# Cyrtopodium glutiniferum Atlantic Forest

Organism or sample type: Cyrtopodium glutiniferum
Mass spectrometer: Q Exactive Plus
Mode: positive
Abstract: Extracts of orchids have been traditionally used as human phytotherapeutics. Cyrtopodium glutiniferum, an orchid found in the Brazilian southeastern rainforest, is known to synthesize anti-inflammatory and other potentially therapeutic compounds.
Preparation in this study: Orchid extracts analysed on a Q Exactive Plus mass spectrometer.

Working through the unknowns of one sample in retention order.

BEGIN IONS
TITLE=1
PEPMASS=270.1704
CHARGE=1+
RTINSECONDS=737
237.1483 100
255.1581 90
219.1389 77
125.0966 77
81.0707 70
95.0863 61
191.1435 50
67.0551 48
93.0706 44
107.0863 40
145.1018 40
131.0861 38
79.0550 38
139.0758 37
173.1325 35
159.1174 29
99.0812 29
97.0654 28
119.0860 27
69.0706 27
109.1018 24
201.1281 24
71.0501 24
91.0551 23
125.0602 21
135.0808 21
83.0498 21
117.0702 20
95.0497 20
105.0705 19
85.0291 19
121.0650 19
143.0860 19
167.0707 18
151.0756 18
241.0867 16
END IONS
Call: Best ion formula, uncertain: C14H24NO4+.
Assigned peaks: 191.1435 = C13H19O+ | 173.1325 = C13H17+ | 167.0707 = C9H11O3+ | 159.1174 = C12H15+ | 151.0756 = C9H11O2+ | 145.1018 = C11H13+ | 143.0860 = C11H11+ | 139.0758 = C8H11O2+ | 135.0808 = C9H11O+ | 131.0861 = C10H11+ | 125.0966 = C8H13O+ | 125.0602 = C7H9O2+ | 121.0650 = C8H9O+ | 119.0860 = C9H11+ | 117.0702 = C9H9+ | 109.1018 = C8H13+ | 107.0863 = C8H11+ | 105.0705 = C8H9+ | 99.0812 = C6H11O+ | 97.0654 = C6H9O+ | 95.0863 = C7H11+ | 95.0497 = C6H7O+ | 93.0706 = C7H9+ | 91.0551 = C7H7+ | 85.0291 = C4H5O2+ | 83.0498 = C5H7O+ | 81.0707 = C6H9+ | 79.0550 = C6H7+ | 71.0501 = C4H7O+ | 69.0706 = C5H9+ | 67.0551 = C5H7+

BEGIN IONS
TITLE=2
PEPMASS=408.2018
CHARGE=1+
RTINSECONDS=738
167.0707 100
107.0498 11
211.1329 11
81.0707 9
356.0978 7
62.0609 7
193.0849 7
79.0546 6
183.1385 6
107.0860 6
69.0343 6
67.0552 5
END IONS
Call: Low-mass fragments fit 107.0860 C8H11+, 107.0498 C7H7O+, 81.0707 C6H9+, 79.0546 C6H7+, 69.0343 C4H5O+, 62.0609 C2H8NO+.

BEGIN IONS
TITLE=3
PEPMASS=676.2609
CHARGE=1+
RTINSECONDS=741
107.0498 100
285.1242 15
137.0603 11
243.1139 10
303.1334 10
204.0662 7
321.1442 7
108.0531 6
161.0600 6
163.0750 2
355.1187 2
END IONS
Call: Best ion formula, uncertain: C33H42NO14+. This ion alone may not settle the call.
Assigned peaks: 204.0662 = C11H10NO3+ | 161.0600 = C10H9O2+ | 137.0603 = C8H9O2+ | 107.0498 = C7H7O+

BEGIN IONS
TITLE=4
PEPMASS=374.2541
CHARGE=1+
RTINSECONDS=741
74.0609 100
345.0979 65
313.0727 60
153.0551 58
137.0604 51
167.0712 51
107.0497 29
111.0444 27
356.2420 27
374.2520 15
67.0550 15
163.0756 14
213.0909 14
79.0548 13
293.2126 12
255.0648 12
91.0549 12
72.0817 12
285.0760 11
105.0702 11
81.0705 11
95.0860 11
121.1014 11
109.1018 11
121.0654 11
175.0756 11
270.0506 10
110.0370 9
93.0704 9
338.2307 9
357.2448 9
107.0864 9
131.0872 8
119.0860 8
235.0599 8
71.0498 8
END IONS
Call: Best ion formula, uncertain: C19H36NO6+.
Assigned peaks: 374.2520 = C19H36NO6+ (precursor) | 293.2126 = C18H29O3+ | 175.0756 = C11H11O2+ | 167.0712 = C9H11O3+ | 163.0756 = C10H11O2+ | 153.0551 = C8H9O3+ | 137.0604 = C8H9O2+ | 131.0872 = C10H11+ | 121.1014 = C9H13+ | 121.0654 = C8H9O+ | 119.0860 = C9H11+ | 111.0444 = C6H7O2+ | 109.1018 = C8H13+ | 107.0864 = C8H11+ | 107.0497 = C7H7O+ | 105.0702 = C8H9+ | 95.0860 = C7H11+ | 93.0704 = C7H9+ | 91.0549 = C7H7+ | 81.0705 = C6H9+ | 79.0548 = C6H7+ | 74.0609 = C3H8NO+ | 72.0817 = C4H10N+ | 71.0498 = C4H7O+ | 67.0550 = C5H7+

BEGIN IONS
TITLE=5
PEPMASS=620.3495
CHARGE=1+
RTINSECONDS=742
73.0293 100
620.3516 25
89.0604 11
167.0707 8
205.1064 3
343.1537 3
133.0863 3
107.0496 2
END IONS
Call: C26H54NO15+; most likely C26H50O15 as [M+NH4]+. No structure assigned. Class: Carboxylic acids and derivatives.
Structure candidates for C26H50O15 [M+NH4]+, most likely first: O=C(O)CCOCCOCCOCCOCCOCCOCCOCCOCCOCCOCCOCCC(=O)O 0.47 | none of these 0.53
Assigned peaks: 620.3516 = C26H54NO15+ (precursor) | 167.0707 = C9H11O3+ | 89.0604 = C4H9O2+ | 73.0293 = C3H5O2+

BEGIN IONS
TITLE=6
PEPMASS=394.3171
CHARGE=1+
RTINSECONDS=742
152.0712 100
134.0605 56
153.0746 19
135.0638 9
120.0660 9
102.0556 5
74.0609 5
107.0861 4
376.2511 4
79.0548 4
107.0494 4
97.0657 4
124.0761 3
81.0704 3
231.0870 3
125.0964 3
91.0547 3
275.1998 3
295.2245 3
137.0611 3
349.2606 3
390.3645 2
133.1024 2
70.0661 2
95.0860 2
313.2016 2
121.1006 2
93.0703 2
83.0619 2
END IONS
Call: Ranked ion formulas (unconfirmed): C20H44NO6+ 0.80. Assuming C20H44NO6+: peaks explained: 152.0712 C8H10NO2+, 107.0861 C8H11+, 79.0548 C6H7+.

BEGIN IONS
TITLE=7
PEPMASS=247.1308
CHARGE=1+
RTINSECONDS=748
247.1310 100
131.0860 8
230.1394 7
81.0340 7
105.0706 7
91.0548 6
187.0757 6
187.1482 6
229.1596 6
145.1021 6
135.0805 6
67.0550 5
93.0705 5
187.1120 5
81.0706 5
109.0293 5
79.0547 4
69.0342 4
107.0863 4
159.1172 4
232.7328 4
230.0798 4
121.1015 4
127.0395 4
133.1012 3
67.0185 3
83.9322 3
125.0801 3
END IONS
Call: Best ion formula, uncertain: C11H15N6O+. The call may need more than this one scan.
Structure candidates for C11H14N6O [M+H]+, most likely first: Nc1nc(N)c2ncn(C3C=CC(CO)C3)c2n1 0.32 | C=C1C(CO)C1Cn1cnc2c(N)nc(N)nc21 0.03 | none of these 0.65
Assigned peaks: 247.1310 = C11H15N6O+ (precursor) | 187.0757 = C10H9N3O+• | 93.0705 = C7H9+ | 91.0548 = C7H7+ | 81.0706 = C6H9+ | 81.0340 = C5H5O+ | 79.0547 = C6H7+ | 69.0342 = C4H5O+ | 67.0550 = C5H7+ | 67.0185 = C4H3O+

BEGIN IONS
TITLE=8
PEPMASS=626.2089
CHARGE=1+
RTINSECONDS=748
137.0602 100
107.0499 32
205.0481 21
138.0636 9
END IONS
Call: Best ion formula, uncertain: C28H36NO15+.
Assigned peaks: 137.0602 = C8H9O2+ | 107.0499 = C7H7O+

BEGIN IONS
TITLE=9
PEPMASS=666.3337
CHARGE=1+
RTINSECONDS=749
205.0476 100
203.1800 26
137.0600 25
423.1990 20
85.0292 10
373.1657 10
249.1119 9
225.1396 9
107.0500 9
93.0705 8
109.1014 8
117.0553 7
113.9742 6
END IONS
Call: Composition C30H52NO15+; not identified further. A better scan would help confirm this.

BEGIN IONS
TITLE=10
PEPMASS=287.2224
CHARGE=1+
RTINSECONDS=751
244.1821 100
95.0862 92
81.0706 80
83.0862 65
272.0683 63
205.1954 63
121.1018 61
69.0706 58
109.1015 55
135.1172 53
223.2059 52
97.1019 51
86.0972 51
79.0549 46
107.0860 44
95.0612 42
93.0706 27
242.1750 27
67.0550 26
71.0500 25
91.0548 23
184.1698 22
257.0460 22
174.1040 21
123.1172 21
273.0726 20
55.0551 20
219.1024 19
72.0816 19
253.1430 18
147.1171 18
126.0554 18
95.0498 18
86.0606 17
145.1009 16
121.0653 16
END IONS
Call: Precursor loses CH2O2 + H2O to 223.2059. Low-mass fragments fit 123.1172 C9H15+, 109.1015 C8H13+, 97.1019 C7H13+, 95.0862 C7H11+, 95.0612 C5H7N2+, 86.0972 C5H12N+, 86.0606 C4H8NO+, 83.0862 C6H11+, 81.0706 C6H9+, 79.0549 C6H7+, 72.0816 C4H10N+, 71.0500 C4H7O+, 69.0706 C5H9+, 67.0550 C5H7+.

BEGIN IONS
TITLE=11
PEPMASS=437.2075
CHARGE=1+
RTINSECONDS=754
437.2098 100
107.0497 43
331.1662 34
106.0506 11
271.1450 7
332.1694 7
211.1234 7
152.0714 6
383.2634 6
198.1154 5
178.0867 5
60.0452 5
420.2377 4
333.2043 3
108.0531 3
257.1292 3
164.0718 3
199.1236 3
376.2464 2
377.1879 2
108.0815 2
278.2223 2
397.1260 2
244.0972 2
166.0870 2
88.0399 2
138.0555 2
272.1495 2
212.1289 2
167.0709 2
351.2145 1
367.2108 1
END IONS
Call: Low-mass fragments fit 152.0714 C8H10NO2+, 107.0497 C7H7O+, 106.0506 C3H8NO3+, 60.0452 C2H6NO+.

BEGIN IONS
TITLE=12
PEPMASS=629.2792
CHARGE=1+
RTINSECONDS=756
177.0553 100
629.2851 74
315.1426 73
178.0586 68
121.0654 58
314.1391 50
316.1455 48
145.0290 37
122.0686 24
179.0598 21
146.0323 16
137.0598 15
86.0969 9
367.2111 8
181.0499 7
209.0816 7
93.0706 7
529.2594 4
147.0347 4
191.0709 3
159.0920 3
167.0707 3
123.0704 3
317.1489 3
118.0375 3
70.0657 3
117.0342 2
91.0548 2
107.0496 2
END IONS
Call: The ion at 315.1426 would be the monomer if this is a proton-bound dimer. Low-mass fragments fit 121.0654 C8H9O+, 93.0706 C7H9+, 86.0969 C5H12N+.

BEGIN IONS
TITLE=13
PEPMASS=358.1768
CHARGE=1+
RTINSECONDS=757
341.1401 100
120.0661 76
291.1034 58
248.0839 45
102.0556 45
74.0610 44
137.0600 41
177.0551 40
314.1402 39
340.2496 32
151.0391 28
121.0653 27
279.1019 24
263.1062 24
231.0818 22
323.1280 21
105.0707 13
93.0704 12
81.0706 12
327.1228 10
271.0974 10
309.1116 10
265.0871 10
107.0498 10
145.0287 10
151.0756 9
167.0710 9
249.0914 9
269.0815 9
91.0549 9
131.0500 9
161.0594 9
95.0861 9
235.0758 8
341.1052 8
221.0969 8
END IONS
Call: Low-mass fragments fit 121.0653 C8H9O+, 120.0661 C4H10NO3+, 107.0498 C7H7O+, 105.0707 C8H9+, 102.0556 C4H8NO2+, 95.0861 C7H11+, 93.0704 C7H9+, 91.0549 C7H7+, 81.0706 C6H9+.

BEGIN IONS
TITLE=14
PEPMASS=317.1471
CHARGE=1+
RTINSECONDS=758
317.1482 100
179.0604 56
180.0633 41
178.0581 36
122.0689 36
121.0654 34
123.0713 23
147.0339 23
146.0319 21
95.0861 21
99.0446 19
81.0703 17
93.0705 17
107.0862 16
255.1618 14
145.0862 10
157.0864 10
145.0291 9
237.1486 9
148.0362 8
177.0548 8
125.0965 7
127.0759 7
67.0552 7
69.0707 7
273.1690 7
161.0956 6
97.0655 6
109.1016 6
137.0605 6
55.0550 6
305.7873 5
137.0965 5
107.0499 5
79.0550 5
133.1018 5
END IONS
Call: Low-mass fragments fit 157.0864 C8H13O3+, 137.0965 C9H13O+, 137.0605 C8H9O2+, 133.1018 C10H13+, 127.0759 C7H11O2+, 125.0965 C8H13O+, 121.0654 C8H9O+, 109.1016 C8H13+, 107.0862 C8H11+, 107.0499 C7H7O+, 99.0446 C5H7O2+, 97.0655 C6H9O+, 95.0861 C7H11+, 93.0705 C7H9+, 81.0703 C6H9+, 79.0550 C6H7+, 69.0707 C5H9+, 55.0550 C4H7+.

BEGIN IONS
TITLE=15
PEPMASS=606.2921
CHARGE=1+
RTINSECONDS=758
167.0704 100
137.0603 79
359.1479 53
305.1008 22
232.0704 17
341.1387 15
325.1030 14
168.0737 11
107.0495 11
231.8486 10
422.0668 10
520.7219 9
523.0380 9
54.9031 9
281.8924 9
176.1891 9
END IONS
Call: C31H44NO11+; most likely C31H40O11 as [M+NH4]+. No structure assigned. A better scan would help confirm this.
Assigned peaks: 167.0704 = C9H11O3+ | 137.0603 = C8H9O2+ | 107.0495 = C7H7O+
